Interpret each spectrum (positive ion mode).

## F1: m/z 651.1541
607.0801 ... 1
565.2559 ... 4
564.6495 ... 1
519.1154 ... 61 "C24H23O13+ (loss of C5H8O4)"
475.0971 ... 3
433.1852 ... 4
403.2104 ... 2
271.0649 ... 100 "C8H15O10+"
Call: Ion formula probably C29H31O17+. RT 74.6 min. Collision energy 35.
Structure candidates for C29H30O17 [M+H]+, most likely first: Malonylapiin, O=C(O)CC(=O)OCC1OC(Oc2cc(O)c3c(=O)cc(-c4ccc(O)cc4)oc3c2)C(OC2OCC(O)(CO)C2O)C(O)C1O, p=16% | Apigenin 7-O-(6''-malonyl-apiosyl-glucoside), O=C(O)CC(=O)OCC1OC(OCC2OC(Oc3cc(O)c4c(=O)cc(-c5ccc(O)cc5)oc4c3)C(O)C(O)C2O)C(O)C1O, p=3% | something else, p=81%

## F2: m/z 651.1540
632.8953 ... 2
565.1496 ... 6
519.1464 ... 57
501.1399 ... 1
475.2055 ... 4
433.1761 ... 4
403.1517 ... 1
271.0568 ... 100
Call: Candidate ion formulas, none certain: C33H33O10P2+, score 0.33. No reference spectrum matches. RT 75.0 min. Collision energy 35.

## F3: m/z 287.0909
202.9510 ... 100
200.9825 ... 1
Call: Ion formula probably C16H15O5+. A better scan would help confirm this. Some main peaks are unassigned, so the spectrum may be mixed. RT 75.3 min. Collision energy 35.

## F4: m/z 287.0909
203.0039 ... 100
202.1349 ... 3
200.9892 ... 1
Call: Ion formula probably C16H15O5+. A better scan would help confirm this. Some main peaks are unassigned, so the spectrum may be mixed. RT 75.3 min. Collision energy 35.

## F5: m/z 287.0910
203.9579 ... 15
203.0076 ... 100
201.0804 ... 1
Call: Ion formula probably C16H15O5+. A better scan would help confirm this. Some main peaks are unassigned, so the spectrum may be mixed. RT 75.4 min. Collision energy 35.

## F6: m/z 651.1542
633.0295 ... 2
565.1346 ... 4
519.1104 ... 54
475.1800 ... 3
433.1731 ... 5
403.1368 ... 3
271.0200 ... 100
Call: Precursor loses C5H8O4 to 519.1104. Candidate ion formulas, none certain: C23H32N4O16P+, score 0.15. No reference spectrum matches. RT 75.4 min. Collision energy 35.

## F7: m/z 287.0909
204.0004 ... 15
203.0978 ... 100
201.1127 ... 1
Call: Ion formula probably C16H15O5+. A better scan would help confirm this. Some main peaks are unassigned, so the spectrum may be mixed. RT 75.4 min. Collision energy 35.

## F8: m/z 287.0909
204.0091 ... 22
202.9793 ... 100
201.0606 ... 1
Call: Ion formula probably C16H15O5+. A better scan would help confirm this. Some main peaks are unassigned, so the spectrum may be mixed. RT 75.4 min. Collision energy 35.

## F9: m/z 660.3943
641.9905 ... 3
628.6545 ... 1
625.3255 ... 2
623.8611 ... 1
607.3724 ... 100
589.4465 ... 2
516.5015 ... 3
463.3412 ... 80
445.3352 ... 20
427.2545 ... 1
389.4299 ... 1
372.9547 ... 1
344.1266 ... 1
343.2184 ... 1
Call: Candidate ion formulas, none certain: C33H58NO12+, score 0.57. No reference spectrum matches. RT 75.5 min. Collision energy 35.

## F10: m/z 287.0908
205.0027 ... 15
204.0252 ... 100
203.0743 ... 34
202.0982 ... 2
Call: Ion formula probably C16H15O5+. A better scan would help confirm this. Some main peaks are unassigned, so the spectrum may be mixed. RT 75.5 min. Collision energy 35.

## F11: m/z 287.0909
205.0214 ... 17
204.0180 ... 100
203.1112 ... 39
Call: Ion formula probably C16H15O5+. A better scan would help confirm this. Some main peaks are unassigned, so the spectrum may be mixed. RT 75.6 min. Collision energy 35.

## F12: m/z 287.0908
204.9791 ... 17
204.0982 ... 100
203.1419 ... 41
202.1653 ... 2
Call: Ion formula probably C16H15O5+. A better scan would help confirm this. Some main peaks are unassigned, so the spectrum may be mixed. RT 75.6 min. Collision energy 35.

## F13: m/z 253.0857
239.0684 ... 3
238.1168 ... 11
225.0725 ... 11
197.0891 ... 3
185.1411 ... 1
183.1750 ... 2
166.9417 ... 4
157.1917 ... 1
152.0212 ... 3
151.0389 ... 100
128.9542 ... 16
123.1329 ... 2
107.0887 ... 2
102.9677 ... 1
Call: Candidate ion formulas, none certain: C16H13O3+, score 0.14. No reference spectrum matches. RT 75.6 min. Collision energy 35.

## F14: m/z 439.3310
421.1618 ... 21
407.0187 ... 3
393.1406 ... 5
381.1177 ... 8
378.9510 ... 4
377.4105 ... 2
364.7113 ... 3
307.3314 ... 5
293.1662 ... 4
277.1671 ... 2
267.0601 ... 6
251.2277 ... 3
220.2050 ... 100 "C15H26N+"
195.2128 ... 3
Call: Ion formula probably C28H43N2O2+. RT 76.3 min. Collision energy 35.

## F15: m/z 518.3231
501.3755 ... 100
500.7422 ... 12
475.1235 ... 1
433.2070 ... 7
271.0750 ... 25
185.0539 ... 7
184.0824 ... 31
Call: Ion formula probably C26H49NO7P+. A better scan would help confirm this. Some main peaks are unassigned, so the spectrum may be mixed. RT 76.5 min. Collision energy 35.

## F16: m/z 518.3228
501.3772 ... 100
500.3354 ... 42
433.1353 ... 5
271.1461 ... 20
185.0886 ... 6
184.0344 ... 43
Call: Ion formula probably C26H49NO7P+. A better scan would help confirm this. Some main peaks are unassigned, so the spectrum may be mixed. RT 76.5 min. Collision energy 35.

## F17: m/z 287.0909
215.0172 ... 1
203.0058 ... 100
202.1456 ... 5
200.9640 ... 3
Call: Ion formula probably C16H15O5+. A better scan would help confirm this. Some main peaks are unassigned, so the spectrum may be mixed. RT 76.5 min. Collision energy 35.

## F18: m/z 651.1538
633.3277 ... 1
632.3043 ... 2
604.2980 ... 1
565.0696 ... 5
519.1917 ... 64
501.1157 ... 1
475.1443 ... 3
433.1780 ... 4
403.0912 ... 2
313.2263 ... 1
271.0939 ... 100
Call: Candidate ion formulas, none certain: C23H32N4O16P+, score 0.13. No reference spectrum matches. RT 76.5 min. Collision energy 35.

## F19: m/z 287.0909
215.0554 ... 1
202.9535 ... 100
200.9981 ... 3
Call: Ion formula probably C16H15O5+. A better scan would help confirm this. Some main peaks are unassigned, so the spectrum may be mixed. RT 76.6 min. Collision energy 35.

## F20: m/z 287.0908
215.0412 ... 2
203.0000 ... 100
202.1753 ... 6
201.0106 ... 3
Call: Ion formula probably C16H15O5+. A better scan would help confirm this. Some main peaks are unassigned, so the spectrum may be mixed. RT 76.6 min. Collision energy 35.

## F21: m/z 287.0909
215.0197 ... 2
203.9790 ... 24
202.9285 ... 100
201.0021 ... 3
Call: Ion formula probably C16H15O5+. A better scan would help confirm this. Some main peaks are unassigned, so the spectrum may be mixed. RT 76.7 min. Collision energy 35.

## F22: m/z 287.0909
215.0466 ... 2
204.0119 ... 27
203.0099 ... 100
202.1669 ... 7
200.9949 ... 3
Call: Ion formula probably C16H15O5+. A better scan would help confirm this. Some main peaks are unassigned, so the spectrum may be mixed. RT 76.7 min. Collision energy 35.

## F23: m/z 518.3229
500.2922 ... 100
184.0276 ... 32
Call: Ion formula probably C26H49NO7P+. A better scan would help confirm this. RT 76.8 min. Collision energy 35.

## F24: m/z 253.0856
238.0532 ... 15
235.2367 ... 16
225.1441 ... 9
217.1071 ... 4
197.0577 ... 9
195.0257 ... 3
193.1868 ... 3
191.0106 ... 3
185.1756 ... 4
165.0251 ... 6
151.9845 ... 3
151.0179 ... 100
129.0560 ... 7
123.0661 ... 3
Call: Candidate ion formulas, none certain: C16H13O3+, score 0.43. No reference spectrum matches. RT 76.9 min. Collision energy 35.

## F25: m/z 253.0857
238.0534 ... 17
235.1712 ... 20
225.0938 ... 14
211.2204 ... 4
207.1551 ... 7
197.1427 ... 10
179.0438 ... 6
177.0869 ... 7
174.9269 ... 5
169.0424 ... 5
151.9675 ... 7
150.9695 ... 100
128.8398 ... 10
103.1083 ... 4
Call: Ion formula probably C16H13O3+. A better scan would help confirm this. Some main peaks are unassigned, so the spectrum may be mixed. RT 77.3 min. Collision energy 35.

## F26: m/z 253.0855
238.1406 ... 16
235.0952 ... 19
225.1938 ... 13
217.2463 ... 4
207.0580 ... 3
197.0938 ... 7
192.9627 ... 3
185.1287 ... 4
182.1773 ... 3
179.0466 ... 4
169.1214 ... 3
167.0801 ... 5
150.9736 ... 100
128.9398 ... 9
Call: Ion formula probably C16H13O3+. A better scan would help confirm this. Some main peaks are unassigned, so the spectrum may be mixed. RT 77.6 min. Collision energy 35.

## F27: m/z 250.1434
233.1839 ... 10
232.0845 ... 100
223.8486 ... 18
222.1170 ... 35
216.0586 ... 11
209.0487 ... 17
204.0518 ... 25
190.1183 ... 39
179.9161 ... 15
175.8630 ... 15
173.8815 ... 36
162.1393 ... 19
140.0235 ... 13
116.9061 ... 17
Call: Ion formula probably C14H20NO3+. Some main peaks are unassigned, so the spectrum may be mixed. RT 77.8 min. Collision energy 35.

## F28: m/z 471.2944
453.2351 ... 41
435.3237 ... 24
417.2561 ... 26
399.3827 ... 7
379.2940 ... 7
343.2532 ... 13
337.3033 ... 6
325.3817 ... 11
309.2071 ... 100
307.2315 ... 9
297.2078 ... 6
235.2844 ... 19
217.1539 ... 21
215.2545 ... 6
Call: Ion formula probably C25H43O8+. Some main peaks are unassigned, so the spectrum may be mixed. RT 77.9 min. Collision energy 35.

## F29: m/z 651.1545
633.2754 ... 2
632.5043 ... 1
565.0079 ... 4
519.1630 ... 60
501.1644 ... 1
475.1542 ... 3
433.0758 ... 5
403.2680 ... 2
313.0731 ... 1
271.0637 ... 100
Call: Candidate ion formulas, none certain: C23H32N4O16P+, score 0.15. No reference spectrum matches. RT 78.0 min. Collision energy 35.

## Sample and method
Listed for the study as a whole: Petroselinum crispum, blank sample
Acquired on: LTQ-FT (Thermo Fisher Scientific)
Sample: treatment: greenhouse grown; tissue: shoot; organism: Petroselinum crispum; cultivar: Paramount
Dataset: LC-MS analysis of parsley
